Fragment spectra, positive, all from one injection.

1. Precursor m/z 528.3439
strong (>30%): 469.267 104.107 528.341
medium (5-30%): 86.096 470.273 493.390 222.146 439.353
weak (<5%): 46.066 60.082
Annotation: Probably LPC O-18:2, C26H52NO6P, as [M+Na]+.
Peak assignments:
- m/z 528.341 C26H52NNaO6P+ precursor
- m/z 469.267 C23H43NaO6P+ (loss of C3H9N)
- m/z 222.146 C11H21NNaO2+
- m/z 104.107 C5H14NO+
- m/z 86.096 C5H12N+
- m/z 60.082 C3H10N+

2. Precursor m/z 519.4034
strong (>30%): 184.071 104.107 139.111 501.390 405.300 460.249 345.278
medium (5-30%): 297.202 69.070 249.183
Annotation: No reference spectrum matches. No confident formula. Low-mass fragments fit 104.107 C5H14NO+, 69.070 C5H9+. Commonly read as 104.107 (choline), though other structures fit.

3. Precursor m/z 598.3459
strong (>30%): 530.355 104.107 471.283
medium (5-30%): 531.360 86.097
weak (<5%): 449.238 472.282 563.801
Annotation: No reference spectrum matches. No confident formula. Low-mass fragments fit 104.107 C5H14NO+, 86.097 C5H12N+. Commonly read as 104.107 (choline), though other structures fit.

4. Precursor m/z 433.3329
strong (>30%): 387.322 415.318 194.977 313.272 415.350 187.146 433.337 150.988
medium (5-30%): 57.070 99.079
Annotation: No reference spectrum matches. No confident formula. Low-mass fragments fit 57.070 C4H9+.

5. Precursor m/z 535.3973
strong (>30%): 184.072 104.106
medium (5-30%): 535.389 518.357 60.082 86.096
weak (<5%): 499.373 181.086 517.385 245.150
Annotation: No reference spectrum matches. No confident formula. Low-mass fragments fit 104.106 C5H14NO+, 86.096 C5H12N+. Commonly read as 104.106 (choline), though other structures fit.

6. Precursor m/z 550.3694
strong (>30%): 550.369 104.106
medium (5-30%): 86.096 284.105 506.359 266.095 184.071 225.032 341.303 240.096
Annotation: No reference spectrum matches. No confident formula. Low-mass fragments fit 104.106 C5H14NO+, 86.096 C5H12N+. Commonly read as 104.106 (choline), though other structures fit.

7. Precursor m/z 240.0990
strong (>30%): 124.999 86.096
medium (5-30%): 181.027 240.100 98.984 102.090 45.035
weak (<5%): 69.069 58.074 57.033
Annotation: The ion is C8H19NO5P+. Class: Organic phosphoric acids and derivatives.
Chance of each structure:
- Glycero-3-phosphocholine, C[N+](C)(C)CCOP(=O)([O-])OCC(O)CO as [M+H-H2O]+, p=30%
- C[N+](C)(C)CCOP(=O)(O)OCCC=O as [M]+, p=21%
- C[N+](C)(C)CCOP(=O)([O-])OCC1CO1 as [M+H]+, p=6%
- 2-oxopropyl 2-(trimethylazaniumyl)ethyl phosphate, CC(=O)COP(=O)([O-])OCC[N+](C)(C)C as [M]+, p=6%
- something else, p=37%
Peak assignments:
- m/z 240.100 C8H19NO5P+ precursor
- m/z 124.999 C2H6O4P+
- m/z 102.090 C5H12NO+
- m/z 98.984 H4O4P+
- m/z 86.096 C5H12N+

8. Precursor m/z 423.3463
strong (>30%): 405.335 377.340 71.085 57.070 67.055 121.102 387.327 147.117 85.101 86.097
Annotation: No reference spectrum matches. No confident formula. Neutral losses: H2O to 405.335, CH2O2 to 377.340. Low-mass fragments fit 147.117 C11H15+, 86.097 C5H12N+, 85.101 C6H13+, 71.085 C5H11+, 57.070 C4H9+. Commonly read as 86.097 (leucine or isoleucine immonium), though other structures fit.

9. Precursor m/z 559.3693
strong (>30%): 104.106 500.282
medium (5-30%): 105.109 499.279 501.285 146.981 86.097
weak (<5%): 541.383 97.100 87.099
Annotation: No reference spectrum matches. No confident formula. Low-mass fragments fit 104.106 C5H14NO+, 86.097 C5H12N+. Commonly read as 104.106 (choline), though other structures fit.

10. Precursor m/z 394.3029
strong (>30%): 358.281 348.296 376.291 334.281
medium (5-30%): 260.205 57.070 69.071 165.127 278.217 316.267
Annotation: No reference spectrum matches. No confident formula. Neutral losses: H2O to 376.291, 2 H2O to 358.281, C2H4O2 to 334.281. Low-mass fragments fit 165.127 C11H17O+, 57.070 C4H9+.

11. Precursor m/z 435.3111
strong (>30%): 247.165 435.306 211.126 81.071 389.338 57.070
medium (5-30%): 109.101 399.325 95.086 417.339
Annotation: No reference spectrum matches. No confident formula. Low-mass fragments fit 109.101 C8H13+, 95.086 C7H11+, 57.070 C4H9+.

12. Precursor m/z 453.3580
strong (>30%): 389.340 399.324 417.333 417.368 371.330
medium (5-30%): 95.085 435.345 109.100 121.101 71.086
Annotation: Tentative composition C27H49O5+.
Peak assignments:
- m/z 435.345 C27H47O4+ (loss of H2O)
- m/z 399.324 C27H43O2+ (loss of 3 H2O)
- m/z 389.340 C26H45O2+ (loss of CH2O2 + H2O)
- m/z 371.330 C26H43O+ (loss of CH6O4)
- m/z 121.101 C9H13+
- m/z 109.100 C8H13+
- m/z 95.085 C7H11+
- m/z 71.086 C5H11+

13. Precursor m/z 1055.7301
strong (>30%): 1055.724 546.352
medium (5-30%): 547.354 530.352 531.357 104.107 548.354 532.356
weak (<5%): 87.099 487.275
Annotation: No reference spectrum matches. No confident formula. Low-mass fragments fit 104.107 C5H14NO+. Commonly read as 104.107 (choline), though other structures fit.

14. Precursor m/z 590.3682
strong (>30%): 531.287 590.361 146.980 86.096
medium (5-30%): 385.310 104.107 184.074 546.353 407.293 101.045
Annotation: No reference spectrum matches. No confident formula. Low-mass fragments fit 104.107 C5H14NO+, 86.096 C5H12N+. Commonly read as 104.107 (choline), though other structures fit.

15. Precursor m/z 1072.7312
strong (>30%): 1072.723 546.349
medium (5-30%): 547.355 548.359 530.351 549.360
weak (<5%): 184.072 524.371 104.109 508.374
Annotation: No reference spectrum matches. No confident formula.

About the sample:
Organism: Homo sapiens
Acquired on: 6545 Q-TOF LC/MS
Dataset: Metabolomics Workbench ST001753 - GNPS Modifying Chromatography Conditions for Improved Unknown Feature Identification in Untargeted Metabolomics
